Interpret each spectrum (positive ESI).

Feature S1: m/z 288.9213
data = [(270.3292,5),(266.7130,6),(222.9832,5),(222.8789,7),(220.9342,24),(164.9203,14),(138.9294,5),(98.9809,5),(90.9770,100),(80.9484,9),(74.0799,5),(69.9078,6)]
Reads as inorganic or metal-containing ion. A better scan would help confirm this. Confidence 0.78. Retention 131 s.

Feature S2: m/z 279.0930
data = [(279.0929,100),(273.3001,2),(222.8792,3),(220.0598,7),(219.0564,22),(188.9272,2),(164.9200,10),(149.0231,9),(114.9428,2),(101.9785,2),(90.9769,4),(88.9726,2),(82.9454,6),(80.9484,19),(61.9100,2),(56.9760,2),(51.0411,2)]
Ion formula probably C18H16OP+. A better scan would help confirm this. Retention 122 s.

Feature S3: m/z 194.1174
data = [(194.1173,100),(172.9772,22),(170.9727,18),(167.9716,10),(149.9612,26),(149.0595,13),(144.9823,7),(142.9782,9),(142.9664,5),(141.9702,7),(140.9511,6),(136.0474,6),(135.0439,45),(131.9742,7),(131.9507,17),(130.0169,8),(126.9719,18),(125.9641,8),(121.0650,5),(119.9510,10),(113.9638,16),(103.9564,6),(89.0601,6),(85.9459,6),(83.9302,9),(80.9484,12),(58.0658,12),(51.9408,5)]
Composition C11H16NO2+; not identified further. A better scan would help confirm this. Retention 138 s.

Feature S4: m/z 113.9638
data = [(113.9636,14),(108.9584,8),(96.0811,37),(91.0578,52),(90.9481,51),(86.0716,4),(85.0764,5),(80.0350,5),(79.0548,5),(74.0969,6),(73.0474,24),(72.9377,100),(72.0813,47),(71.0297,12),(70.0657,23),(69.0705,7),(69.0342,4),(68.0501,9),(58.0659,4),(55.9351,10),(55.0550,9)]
Reads as iron adduct ion (FeC2H4NO+). Confidence 0.97. Retention 127 s.

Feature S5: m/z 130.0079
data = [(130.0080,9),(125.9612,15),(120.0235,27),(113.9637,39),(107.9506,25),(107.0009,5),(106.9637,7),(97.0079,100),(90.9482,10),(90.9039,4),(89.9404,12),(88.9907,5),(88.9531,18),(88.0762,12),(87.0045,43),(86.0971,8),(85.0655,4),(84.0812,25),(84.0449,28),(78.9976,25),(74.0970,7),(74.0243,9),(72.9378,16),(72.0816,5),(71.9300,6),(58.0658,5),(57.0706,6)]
Unknown. Retention 137 s.

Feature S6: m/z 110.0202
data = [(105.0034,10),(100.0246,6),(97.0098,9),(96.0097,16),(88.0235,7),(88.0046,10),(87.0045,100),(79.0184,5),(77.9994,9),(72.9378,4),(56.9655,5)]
Reads as magnesium adduct ion (MgC2H4N3O+). Confidence 0.91. Retention 140 s.

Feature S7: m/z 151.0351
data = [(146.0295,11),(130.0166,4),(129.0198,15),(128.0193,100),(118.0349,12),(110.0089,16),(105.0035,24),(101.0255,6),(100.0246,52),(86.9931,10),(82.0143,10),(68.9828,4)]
Reads as magnesium adduct ion (MgC5H7N2O2+). Confidence 0.79. Retention 123 s.

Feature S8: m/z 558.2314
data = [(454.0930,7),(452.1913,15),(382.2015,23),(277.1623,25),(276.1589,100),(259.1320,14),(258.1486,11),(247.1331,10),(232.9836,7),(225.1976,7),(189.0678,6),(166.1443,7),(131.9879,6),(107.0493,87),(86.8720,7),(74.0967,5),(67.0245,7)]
Fragments with one fitting formula: 107.0493 C7H7O+, 74.0967 C4H12N+. Retention 142 s.

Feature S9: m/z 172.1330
data = [(172.1329,6,"C9H18NO2+ precursor"),(150.0141,10),(149.9612,9),(149.9403,25),(148.9769,51),(142.1463,15),(139.0181,4),(131.9508,7),(131.9298,8),(130.9663,44),(128.1434,21,"C8H18N+"),(126.9721,5),(125.9611,11),(122.0192,9),(114.0915,7,"C6H12NO+"),(109.1014,7,"C8H13+"),(107.9506,14),(101.1158,10),(100.1124,89,"C6H14N+"),(100.0842,13),(99.0808,100,"C6H11O+"),(90.9037,5),(89.9403,8),(89.0713,5),(74.0606,83,"C3H8NO+"),(58.0658,20,"C3H8N+")]
C9H18NO2+; most likely C9H17NO2 as [M+H]+. No structure assigned. Confidence 0.84. Retention 127 s.

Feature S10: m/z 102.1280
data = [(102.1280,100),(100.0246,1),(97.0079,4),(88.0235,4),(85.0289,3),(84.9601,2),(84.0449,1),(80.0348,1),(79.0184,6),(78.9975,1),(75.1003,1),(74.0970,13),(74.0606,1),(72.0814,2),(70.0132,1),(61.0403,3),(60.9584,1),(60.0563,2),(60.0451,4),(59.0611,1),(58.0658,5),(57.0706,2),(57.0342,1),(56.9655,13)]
Tentatively Triethylamine, CCN(CC)CC (C6H15N, [M+H]+). Retention 119 s.

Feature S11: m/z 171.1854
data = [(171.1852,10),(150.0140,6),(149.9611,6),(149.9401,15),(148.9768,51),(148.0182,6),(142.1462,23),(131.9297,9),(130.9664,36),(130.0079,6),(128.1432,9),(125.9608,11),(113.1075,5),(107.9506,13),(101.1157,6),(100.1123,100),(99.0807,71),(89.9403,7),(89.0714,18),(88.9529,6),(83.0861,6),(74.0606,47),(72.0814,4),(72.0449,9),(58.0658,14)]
C10H23N2+; most likely C10H22N2 as [M+H]+. No structure assigned. Some main peaks are unassigned, so the spectrum may be mixed. Retention 126 s.

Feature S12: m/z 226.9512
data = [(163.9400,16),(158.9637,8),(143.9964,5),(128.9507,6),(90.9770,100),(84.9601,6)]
Reads as inorganic or metal-containing ion. Confidence 0.80. Retention 136 s.

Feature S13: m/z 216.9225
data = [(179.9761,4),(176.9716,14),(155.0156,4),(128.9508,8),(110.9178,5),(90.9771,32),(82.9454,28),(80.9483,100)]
Reads as salt cluster ion (C2O2ClF3Na3+). Confidence 0.97. Retention 124 s.

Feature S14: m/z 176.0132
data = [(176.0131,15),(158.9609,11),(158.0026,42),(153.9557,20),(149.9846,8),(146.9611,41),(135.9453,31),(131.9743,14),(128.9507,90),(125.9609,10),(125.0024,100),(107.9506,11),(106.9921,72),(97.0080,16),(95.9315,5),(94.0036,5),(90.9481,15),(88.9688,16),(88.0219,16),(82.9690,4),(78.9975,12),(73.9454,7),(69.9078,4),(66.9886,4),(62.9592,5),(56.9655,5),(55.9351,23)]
Reads as inorganic or metal-containing ion. A better scan would help confirm this. Confidence 0.78. Retention 130 s.

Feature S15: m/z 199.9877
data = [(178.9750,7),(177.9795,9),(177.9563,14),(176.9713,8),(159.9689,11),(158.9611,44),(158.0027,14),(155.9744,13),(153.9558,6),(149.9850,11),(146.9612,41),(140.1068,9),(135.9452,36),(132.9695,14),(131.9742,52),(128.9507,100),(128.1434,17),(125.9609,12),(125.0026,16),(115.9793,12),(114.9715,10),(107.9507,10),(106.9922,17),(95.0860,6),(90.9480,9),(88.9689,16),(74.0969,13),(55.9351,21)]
Reads as inorganic or metal-containing ion. Confidence 0.80. Retention 122 s.

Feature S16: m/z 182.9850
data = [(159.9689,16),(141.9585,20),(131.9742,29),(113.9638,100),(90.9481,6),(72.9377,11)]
Reads as inorganic or metal-containing ion. Confidence 0.80. Retention 139 s.

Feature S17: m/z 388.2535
data = [(371.2275,19,"C16H35O9+"),(177.1119,13,"C8H17O4+ (*CCOCCOCCOCCO)"),(133.0858,65,"C6H13O3+ (*CCOCCOCCO)"),(90.0634,5),(89.0601,100,"C4H9O2+ (*CCOCCO)"),(80.9483,7)]
[M+NH4]+ of C16H34O9, probably Octaethylene glycol, OCCOCCOCCOCCOCCOCCOCCOCCO. Class: Organooxygen compounds. Confidence 0.89. Retention 142 s.
Candidates for C16H34O9 [M+NH4]+, with the chance of each: Octaethylene glycol, OCCOCCOCCOCCOCCOCCOCCOCCO: 89%; something else: 11%

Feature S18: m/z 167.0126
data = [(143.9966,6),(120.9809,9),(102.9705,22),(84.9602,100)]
Reads as inorganic or metal-containing ion. Confidence 0.80. Retention 119 s.

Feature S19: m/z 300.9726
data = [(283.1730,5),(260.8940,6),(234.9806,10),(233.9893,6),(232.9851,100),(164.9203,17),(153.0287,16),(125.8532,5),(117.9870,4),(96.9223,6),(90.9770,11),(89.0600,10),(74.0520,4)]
Reads as inorganic or metal-containing ion. Confidence 0.80. Retention 134 s.

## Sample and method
Species: Homo sapiens
Instrument: Q Exactive
Material: blood plasma
Dataset: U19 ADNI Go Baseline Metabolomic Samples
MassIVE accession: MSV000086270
